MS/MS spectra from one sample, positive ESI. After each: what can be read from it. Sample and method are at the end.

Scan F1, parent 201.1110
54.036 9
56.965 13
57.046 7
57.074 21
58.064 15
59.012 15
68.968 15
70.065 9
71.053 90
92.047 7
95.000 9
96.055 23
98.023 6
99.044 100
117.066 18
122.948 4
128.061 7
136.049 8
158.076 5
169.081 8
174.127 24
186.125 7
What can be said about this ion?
Tentative composition C10H17O4+. Much of the strong signal is not assigned to this ion. tR 74 s.

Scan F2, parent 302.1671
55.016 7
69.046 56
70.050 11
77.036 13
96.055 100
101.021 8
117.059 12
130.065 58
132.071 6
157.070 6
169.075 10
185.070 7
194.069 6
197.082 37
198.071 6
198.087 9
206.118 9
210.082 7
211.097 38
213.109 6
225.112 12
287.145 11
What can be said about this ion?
Low-mass fragments fit 69.046 C3H5N2+, 55.016 C3H3O+. tR 91 s.

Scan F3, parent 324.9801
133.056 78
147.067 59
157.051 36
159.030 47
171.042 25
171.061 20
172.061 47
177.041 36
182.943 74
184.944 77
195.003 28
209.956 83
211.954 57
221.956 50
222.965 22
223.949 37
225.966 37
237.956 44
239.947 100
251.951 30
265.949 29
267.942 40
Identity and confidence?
No annotation. tR 57 s.

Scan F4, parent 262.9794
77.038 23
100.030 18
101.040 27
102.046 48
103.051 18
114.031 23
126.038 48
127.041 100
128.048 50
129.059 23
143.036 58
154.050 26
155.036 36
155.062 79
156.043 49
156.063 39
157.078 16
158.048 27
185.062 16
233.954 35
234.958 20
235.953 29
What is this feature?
No confident match or formula. tR 67 s.

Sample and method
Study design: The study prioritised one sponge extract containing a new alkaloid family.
Sample metadata: run type: standard; method: UPLC-QTOF MS/MS, Agilent 6545
Project: Marine Specimens Lab
